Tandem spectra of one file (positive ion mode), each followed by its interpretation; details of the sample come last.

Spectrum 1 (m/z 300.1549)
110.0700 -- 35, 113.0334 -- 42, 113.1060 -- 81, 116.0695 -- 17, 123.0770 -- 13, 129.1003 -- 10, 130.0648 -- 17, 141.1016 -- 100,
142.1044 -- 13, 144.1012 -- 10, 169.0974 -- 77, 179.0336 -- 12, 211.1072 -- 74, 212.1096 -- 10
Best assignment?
Ion formula probably C13H22N3O5+. This scan alone may not settle the call. Confidence 0.63. It comes off at 3.6 min.
Annotated peaks: m/z 110.0700 C5H8N3+ | m/z 113.0334 C4H5N2O2+ | m/z 113.1060 C6H13N2+ | m/z 116.0695 C5H10NO2+ | m/z 123.0770 C3H11N2O3+ | m/z 130.0648 C9H8N+ | m/z 141.1016 C7H13N2O+ | m/z 144.1012 C7H14NO2+ | m/z 169.0974 C8H13N2O2+ | m/z 211.1072 C10H15N2O3+ (C3H7NO2 lost)

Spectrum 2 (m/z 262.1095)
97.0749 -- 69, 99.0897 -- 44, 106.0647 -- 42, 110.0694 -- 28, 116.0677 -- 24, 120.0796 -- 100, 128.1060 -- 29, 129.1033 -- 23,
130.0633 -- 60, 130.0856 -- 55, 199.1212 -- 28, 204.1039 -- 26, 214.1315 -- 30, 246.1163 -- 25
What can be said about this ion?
No confident match or formula. It comes off at 3.7 min.

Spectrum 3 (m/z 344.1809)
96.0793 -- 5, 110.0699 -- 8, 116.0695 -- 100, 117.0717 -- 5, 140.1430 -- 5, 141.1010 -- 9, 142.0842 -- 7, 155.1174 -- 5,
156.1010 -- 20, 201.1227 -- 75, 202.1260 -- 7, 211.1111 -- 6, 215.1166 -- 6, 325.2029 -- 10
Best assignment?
Likely formula C15H25N3O6 ([M+H]+, ion C15H26N3O6+). Confidence 0.83. It comes off at 3.6 min.
Ranked candidates for C15H25N3O6 [M+H]+: Asp-Ile-Pro, CCC(C)C(NC(=O)C(N)CC(=O)O)C(=O)N1CCCC1C(=O)O (28%) | Asp-Leu-Pro, CC(C)CC(NC(=O)C(N)CC(=O)O)C(=O)N1CCCC1C(=O)O (5%) | something else (67%)
Annotated peaks: m/z 96.0793 C6H10N+ | m/z 110.0699 C5H8N3+ | m/z 116.0695 C5H10NO2+ | m/z 140.1430 C9H18N+ | m/z 141.1010 C7H13N2O+ | m/z 142.0842 C7H12NO2+ | m/z 155.1174 C8H15N2O+ | m/z 156.1010 C8H14NO2+ | m/z 201.1227 C9H17N2O3+ | m/z 215.1166 C13H15N2O+

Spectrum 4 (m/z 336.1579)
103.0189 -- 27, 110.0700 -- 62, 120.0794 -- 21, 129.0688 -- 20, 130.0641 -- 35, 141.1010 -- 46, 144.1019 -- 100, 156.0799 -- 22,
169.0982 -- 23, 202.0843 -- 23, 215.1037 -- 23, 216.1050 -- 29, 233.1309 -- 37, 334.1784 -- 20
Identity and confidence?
Unassigned. It comes off at 3.3 min.

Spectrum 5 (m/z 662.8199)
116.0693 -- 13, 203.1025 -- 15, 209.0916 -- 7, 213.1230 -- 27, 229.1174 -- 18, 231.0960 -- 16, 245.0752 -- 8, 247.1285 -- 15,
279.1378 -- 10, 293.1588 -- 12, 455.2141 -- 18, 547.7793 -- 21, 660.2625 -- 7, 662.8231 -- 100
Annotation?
Fragments with one fitting formula: 116.0693 C5H10NO2+. It comes off at 4.1 min.

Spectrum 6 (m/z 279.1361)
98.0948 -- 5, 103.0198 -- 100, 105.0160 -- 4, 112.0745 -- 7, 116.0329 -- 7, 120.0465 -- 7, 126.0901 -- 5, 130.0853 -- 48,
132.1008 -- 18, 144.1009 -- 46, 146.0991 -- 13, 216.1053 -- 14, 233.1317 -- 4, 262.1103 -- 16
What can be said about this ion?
Candidate ion formulas, none certain: C11H23N2O4S+, score 0.78. Top candidate: [M+H]+ of C11H22N2O4S. Under C11H23N2O4S+: main product ions: 262.1103 C11H20NO4S+, 233.1317 C10H21N2O2S+, 216.1053 C10H18NO2S+, 146.0991 C7H16NS+, 144.1009 C7H14NO2+, 132.1008 C6H14NO2+, 130.0853 C6H12NO2+, 126.0901 C7H12NO+, 120.0465 C4H10NOS+, 116.0329 C4H6NO3+, 112.0745 C6H10NO+, 105.0160 C3H5O4+, 103.0198 C4H7OS+, 98.0948 C6H12N+. Mass differences fit NH3 to 262.1103. It comes off at 3.7 min.

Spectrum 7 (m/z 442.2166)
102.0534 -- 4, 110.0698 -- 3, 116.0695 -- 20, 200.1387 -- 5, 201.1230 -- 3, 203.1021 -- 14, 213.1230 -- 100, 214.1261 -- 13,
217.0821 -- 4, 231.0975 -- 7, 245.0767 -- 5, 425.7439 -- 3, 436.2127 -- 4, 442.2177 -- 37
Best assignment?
Candidate ion formulas, none certain: C20H32N3O8+, score 0.10. Fragments with one fitting formula: 116.0695 C5H10NO2+. It comes off at 4.0 min.

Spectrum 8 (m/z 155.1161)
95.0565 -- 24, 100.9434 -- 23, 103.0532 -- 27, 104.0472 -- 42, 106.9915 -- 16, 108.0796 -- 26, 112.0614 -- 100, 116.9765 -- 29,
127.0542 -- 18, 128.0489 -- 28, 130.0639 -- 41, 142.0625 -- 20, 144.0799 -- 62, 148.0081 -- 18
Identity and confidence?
Ion formula probably C8H15N2O+. Some main peaks are unassigned, so the spectrum may be mixed. It comes off at 4.0 min.

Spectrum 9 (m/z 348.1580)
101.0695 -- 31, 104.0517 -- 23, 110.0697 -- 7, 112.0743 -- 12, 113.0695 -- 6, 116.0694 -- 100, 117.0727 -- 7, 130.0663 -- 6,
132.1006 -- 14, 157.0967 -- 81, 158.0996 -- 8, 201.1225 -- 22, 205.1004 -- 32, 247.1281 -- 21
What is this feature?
Likely formula C14H25N3O5S ([M+H]+, ion C14H26N3O5S+). Confidence 0.79. It comes off at 3.4 min.
Ranked candidates for C14H25N3O5S [M+H]+: Thr-Met-Pro, CSCCC(NC(=O)C(N)C(C)O)C(=O)N1CCCC1C(=O)O (24%) | something else (76%)
Annotated peaks: m/z 101.0695 C4H9N2O+ | m/z 104.0517 C4H10NS+ | m/z 110.0697 C5H8N3+ | m/z 112.0743 C6H10NO+ | m/z 113.0695 C5H9N2O+ | m/z 116.0694 C5H10NO2+ | m/z 130.0663 C6H12NS+ | m/z 132.1006 C6H14NO2+ | m/z 157.0967 C7H13N2O2+ | m/z 201.1225 C9H17N2O3+ | m/z 205.1004 C8H17N2O2S+ | m/z 247.1281 C10H19N2O5+

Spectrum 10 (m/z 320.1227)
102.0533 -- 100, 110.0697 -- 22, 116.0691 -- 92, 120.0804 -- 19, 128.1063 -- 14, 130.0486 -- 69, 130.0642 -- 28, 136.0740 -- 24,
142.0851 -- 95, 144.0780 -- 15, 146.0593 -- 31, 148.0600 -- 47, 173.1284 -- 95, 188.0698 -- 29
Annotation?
Ion formula probably C15H18N3O5+. Confidence 0.56. It comes off at 3.5 min.
Annotated peaks: m/z 102.0533 C4H8NO2+ | m/z 110.0697 C5H8N3+ | m/z 116.0691 C5H10NO2+ | m/z 120.0804 C8H10N+ | m/z 128.1063 C7H14NO+ | m/z 130.0486 C5H8NO3+ | m/z 130.0642 C9H8N+ | m/z 136.0740 C8H10NO+ | m/z 142.0851 C7H12NO2+ | m/z 146.0593 C9H8NO+ | m/z 148.0600 C5H10NO4+ | m/z 188.0698 C11H10NO2+

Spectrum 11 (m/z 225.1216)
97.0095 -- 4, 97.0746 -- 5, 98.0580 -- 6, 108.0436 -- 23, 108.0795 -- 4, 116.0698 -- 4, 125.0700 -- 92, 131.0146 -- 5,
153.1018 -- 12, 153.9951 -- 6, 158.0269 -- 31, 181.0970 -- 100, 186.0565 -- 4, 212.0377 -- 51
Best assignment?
Composition C11H17N2O3+; not identified further. This scan alone may not settle the call. Confidence 0.97. It comes off at 3.4 min.
Annotated peaks: m/z 97.0746 C5H9N2+ | m/z 98.0580 C5H8NO+ | m/z 108.0436 C6H6NO+ | m/z 125.0700 C6H9N2O+ | m/z 153.1018 C8H13N2O+ (C3H4O2 lost) | m/z 181.0970 C9H13N2O2+ (C2H4O lost)

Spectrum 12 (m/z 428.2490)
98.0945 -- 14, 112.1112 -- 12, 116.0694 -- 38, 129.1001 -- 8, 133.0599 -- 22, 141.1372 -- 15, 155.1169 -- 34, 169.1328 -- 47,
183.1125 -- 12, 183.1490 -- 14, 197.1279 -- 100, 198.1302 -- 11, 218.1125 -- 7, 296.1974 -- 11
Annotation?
Likely formula C19H33N5O6 ([M+H]+, ion C19H34N5O6+). This scan alone may not settle the call. Confidence 0.85. It comes off at 3.7 min.
Annotated peaks: m/z 98.0945 C6H12N+ | m/z 112.1112 C7H14N+ | m/z 116.0694 C5H10NO2+ | m/z 133.0599 C4H9N2O3+ | m/z 141.1372 C8H17N2+ | m/z 155.1169 C8H15N2O+ | m/z 169.1328 C9H17N2O+ | m/z 183.1125 C9H15N2O2+ | m/z 183.1490 C10H19N2O+ | m/z 197.1279 C10H17N2O2+ | m/z 218.1125 C8H16N3O4+

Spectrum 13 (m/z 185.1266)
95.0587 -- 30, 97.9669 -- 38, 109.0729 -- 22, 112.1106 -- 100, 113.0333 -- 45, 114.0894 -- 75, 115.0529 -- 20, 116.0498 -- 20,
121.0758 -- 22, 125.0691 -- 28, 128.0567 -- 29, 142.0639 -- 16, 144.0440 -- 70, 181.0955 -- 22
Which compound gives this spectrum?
Likely formula C9H16N2O2 ([M+H]+, ion C9H17N2O2+). Confidence 0.79. It comes off at 3.5 min.
Annotated peaks: m/z 95.0587 C5H7N2+ (C4H10O2 lost) | m/z 112.1106 C7H14N+ (C2H3NO2 lost) | m/z 113.0333 C4H5N2O2+ (C5H12 lost) | m/z 114.0894 C6H12NO+ (C3H5NO lost) | m/z 121.0758 C7H9N2+ (C2H8O2 lost) | m/z 125.0691 C6H9N2O+ (C3H8O lost)

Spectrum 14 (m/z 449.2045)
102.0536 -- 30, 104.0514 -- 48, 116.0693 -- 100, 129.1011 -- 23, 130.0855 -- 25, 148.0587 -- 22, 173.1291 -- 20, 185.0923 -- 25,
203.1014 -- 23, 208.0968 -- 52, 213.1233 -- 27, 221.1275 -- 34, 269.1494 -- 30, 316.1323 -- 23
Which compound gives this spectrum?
Fragments with one fitting formula: 116.0693 C5H10NO2+, 102.0536 C4H8NO2+. It comes off at 3.6 min.

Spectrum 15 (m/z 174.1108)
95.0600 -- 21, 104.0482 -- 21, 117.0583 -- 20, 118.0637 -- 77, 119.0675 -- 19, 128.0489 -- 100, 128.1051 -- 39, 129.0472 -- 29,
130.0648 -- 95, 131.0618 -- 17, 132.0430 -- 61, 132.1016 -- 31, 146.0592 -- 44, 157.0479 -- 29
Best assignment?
Ion formula probably C8H16NO3+. Some main peaks are unassigned, so the spectrum may be mixed. It comes off at 3.9 min.

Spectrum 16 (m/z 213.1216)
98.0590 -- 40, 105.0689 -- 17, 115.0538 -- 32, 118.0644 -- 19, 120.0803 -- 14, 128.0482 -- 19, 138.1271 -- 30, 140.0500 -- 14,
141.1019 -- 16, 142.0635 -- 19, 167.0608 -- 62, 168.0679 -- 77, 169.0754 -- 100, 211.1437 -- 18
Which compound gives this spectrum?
No annotation. It comes off at 3.5 min.

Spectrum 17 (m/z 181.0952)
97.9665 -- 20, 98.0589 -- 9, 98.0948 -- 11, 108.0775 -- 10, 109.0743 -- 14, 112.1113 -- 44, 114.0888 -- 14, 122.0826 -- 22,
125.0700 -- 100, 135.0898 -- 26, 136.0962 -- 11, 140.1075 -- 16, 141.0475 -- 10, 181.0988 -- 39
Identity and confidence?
Ion formula probably C9H13N2O2+. May be an in-source fragment. Confidence 0.64. It comes off at 3.3 min.
Annotated peaks: m/z 98.0589 C5H8NO+ (C4H5NO lost) | m/z 98.0948 C6H12N+ (C3HNO2 lost) | m/z 109.0743 C6H9N2+ (C3H4O2 lost) | m/z 114.0888 C6H12NO+ (C3HNO lost) | m/z 125.0700 C6H9N2O+ (C3H4O lost) | m/z 135.0898 C8H11N2+ (CH2O2 lost)

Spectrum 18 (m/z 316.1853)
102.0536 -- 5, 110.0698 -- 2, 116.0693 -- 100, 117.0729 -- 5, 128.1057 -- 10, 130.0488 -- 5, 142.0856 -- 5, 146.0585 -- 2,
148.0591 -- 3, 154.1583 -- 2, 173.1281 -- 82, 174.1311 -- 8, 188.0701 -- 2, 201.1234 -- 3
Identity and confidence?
Likely formula C14H25N3O5 ([M+H]+, ion C14H26N3O5+). Confidence 1.00. It comes off at 3.6 min.
Ranked candidates for C14H25N3O5 [M+H]+: Thr-Val-Pro, CC(C)C(NC(=O)C(N)C(C)O)C(=O)N1CCCC1C(=O)O (13%) | Ser-Ile-Pro, CCC(C)C(NC(=O)C(N)CO)C(=O)N1CCCC1C(=O)O (8%) | Ser-Leu-Pro, CC(C)CC(NC(=O)C(N)CO)C(=O)N1CCCC1C(=O)O (4%) | something else (75%)
Annotated peaks: m/z 102.0536 C4H8NO2+ | m/z 116.0693 C5H10NO2+ | m/z 128.1057 C7H14NO+ | m/z 130.0488 C5H8NO3+ | m/z 142.0856 C7H12NO2+ | m/z 173.1281 C8H17N2O2+

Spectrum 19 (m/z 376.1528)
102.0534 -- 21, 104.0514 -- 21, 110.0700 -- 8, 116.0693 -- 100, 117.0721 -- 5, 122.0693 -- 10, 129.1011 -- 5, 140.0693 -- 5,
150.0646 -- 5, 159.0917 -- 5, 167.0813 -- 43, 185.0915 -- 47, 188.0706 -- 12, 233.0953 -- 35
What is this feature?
Likely formula C15H25N3O6S ([M+H]+, ion C15H26N3O6S+). Confidence 0.81. It comes off at 3.6 min.
Ranked candidates for C15H25N3O6S [M+H]+: Glu-Met-Pro, CSCCC(NC(=O)C(N)CCC(=O)O)C(=O)N1CCCC1C(=O)O (43%) | something else (57%)
Annotated peaks: m/z 102.0534 C4H8NO2+ | m/z 104.0514 C4H10NS+ | m/z 110.0700 C5H8N3+ | m/z 116.0693 C5H10NO2+ | m/z 122.0693 C6H8N3+ | m/z 140.0693 C7H10NO2+ | m/z 150.0646 C7H8N3O+ | m/z 159.0917 C10H11N2+ | m/z 167.0813 C8H11N2O2+ | m/z 185.0915 C8H13N2O3+ | m/z 188.0706 C11H10NO2+ | m/z 233.0953 C9H17N2O3S+

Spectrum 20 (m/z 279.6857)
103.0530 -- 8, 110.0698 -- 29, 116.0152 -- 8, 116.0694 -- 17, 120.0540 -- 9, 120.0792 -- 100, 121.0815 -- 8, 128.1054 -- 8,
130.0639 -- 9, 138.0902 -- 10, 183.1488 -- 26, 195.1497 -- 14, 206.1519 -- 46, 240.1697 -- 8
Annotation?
No confident match or formula. It comes off at 3.4 min.

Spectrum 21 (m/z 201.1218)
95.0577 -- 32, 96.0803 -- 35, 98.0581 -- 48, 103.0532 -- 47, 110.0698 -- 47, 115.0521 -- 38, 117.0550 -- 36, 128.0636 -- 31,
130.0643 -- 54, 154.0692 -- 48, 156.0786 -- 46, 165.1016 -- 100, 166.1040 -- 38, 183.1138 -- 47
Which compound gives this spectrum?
Ion formula probably C9H17N2O3+. May be an in-source fragment. It comes off at 3.6 min.

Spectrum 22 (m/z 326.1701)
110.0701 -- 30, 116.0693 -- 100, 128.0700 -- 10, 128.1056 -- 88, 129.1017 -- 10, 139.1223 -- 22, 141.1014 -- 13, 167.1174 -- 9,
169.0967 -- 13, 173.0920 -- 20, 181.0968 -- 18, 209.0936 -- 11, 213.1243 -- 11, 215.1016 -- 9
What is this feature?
Candidate ion formulas, none certain: C15H24N3O5+, score 0.09. Fragments with one fitting formula: 116.0693 C5H10NO2+. It comes off at 3.4 min.

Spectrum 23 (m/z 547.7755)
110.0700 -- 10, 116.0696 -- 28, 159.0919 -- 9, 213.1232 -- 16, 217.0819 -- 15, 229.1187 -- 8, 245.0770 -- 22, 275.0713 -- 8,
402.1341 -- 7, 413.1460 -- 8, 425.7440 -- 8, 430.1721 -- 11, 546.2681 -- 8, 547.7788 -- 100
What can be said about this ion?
Fragments with one fitting formula: 116.0696 C5H10NO2+. It comes off at 4.1 min.

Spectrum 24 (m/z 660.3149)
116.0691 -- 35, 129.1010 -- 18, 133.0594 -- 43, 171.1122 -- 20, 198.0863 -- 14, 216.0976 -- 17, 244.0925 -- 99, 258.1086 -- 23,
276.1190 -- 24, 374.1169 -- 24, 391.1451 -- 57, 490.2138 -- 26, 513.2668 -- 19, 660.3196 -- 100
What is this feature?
Likely formula C27H45N7O12 ([M+H]+, ion C27H46N7O12+). Confidence 0.77. It comes off at 3.5 min.
Annotated peaks: m/z 133.0594 C4H9N2O3+ | m/z 171.1122 C8H15N2O2+ | m/z 198.0863 C8H12N3O3+ | m/z 660.3196 C27H46N7O12+ (precursor)

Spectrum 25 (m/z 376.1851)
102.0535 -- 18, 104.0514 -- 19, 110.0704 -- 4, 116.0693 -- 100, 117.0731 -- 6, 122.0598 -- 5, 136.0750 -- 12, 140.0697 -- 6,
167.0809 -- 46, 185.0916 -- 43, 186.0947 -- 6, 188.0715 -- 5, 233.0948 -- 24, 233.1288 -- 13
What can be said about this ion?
Ion formula probably C16H30N3O5S+. Confidence 0.65. It comes off at 3.5 min.
Annotated peaks: m/z 102.0535 C4H8NO2+ | m/z 104.0514 C4H10NS+ | m/z 110.0704 C5H8N3+ | m/z 116.0693 C5H10NO2+ | m/z 122.0598 C7H8NO+ | m/z 136.0750 C8H10NO+ | m/z 140.0697 C7H10NO2+ | m/z 167.0809 C8H11N2O2+ | m/z 185.0916 C8H13N2O3+ | m/z 233.0948 C9H17N2O3S+

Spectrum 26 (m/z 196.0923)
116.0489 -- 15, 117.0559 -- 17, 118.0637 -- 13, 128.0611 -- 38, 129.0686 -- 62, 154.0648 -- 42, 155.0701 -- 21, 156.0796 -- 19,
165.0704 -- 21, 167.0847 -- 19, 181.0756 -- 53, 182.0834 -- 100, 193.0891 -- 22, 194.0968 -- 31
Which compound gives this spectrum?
Ion formula probably C8H15NNaO3+. This ion alone may not settle the call. Some main peaks are unassigned, so the spectrum may be mixed. It comes off at 4.0 min.

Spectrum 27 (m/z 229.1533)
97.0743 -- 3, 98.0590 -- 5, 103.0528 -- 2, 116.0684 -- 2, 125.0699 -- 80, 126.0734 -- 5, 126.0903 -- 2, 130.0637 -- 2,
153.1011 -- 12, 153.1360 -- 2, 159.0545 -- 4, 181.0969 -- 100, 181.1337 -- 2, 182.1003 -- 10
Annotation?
Ion formula probably C11H21N2O3+. Confidence 0.78. It comes off at 3.6 min.
Annotated peaks: m/z 98.0590 C5H8NO+ | m/z 125.0699 C6H9N2O+ | m/z 153.1011 C8H13N2O+ (C3H8O2 lost) | m/z 181.0969 C9H13N2O2+ (C2H8O lost)

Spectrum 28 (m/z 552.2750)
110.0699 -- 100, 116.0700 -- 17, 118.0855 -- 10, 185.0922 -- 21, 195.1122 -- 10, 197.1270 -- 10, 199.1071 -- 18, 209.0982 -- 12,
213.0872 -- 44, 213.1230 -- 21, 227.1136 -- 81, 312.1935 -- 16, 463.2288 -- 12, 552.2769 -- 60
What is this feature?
Likely formula C24H37N7O8 ([M+H]+, ion C24H38N7O8+). Confidence 0.72. It comes off at 3.3 min.
Annotated peaks: m/z 110.0699 C5H8N3+ | m/z 116.0700 C5H10NO2+ | m/z 118.0855 C5H12NO2+ | m/z 185.0922 C8H13N2O3+ | m/z 195.1122 C10H15N2O2+ | m/z 197.1270 C10H17N2O2+ | m/z 199.1071 C9H15N2O3+ | m/z 213.1230 C10H17N2O3+ | m/z 463.2288 C21H31N6O6+ (C3H7NO2 lost) | m/z 552.2769 C24H38N7O8+ (precursor)

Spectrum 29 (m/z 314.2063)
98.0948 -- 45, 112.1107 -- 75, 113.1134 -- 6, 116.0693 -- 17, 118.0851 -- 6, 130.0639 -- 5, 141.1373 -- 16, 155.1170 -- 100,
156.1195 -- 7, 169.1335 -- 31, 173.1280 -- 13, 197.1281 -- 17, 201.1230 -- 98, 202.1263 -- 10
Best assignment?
Likely formula C15H27N3O4 ([M+H]+, ion C15H28N3O4+). Confidence 0.71. It comes off at 4.0 min.
Annotated peaks: m/z 98.0948 C6H12N+ | m/z 112.1107 C7H14N+ | m/z 116.0693 C5H10NO2+ | m/z 118.0851 C5H12NO2+ | m/z 130.0639 C9H8N+ | m/z 141.1373 C8H17N2+ | m/z 155.1170 C8H15N2O+ | m/z 169.1335 C9H17N2O+ | m/z 173.1280 C8H17N2O2+ | m/z 197.1281 C10H17N2O2+ | m/z 201.1230 C9H17N2O3+

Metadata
Sample origin: Photorhabdus or Xenorhabdus
Acquired on: impact
Study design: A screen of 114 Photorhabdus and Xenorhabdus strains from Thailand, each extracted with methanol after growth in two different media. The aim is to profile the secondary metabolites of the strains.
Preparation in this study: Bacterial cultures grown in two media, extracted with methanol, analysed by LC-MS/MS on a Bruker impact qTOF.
This injection: extract: methanol; material: bacterial culture extract; method: Bruker impact qTOF LC-MS/MS
Project: PhotoXeno Thai screen
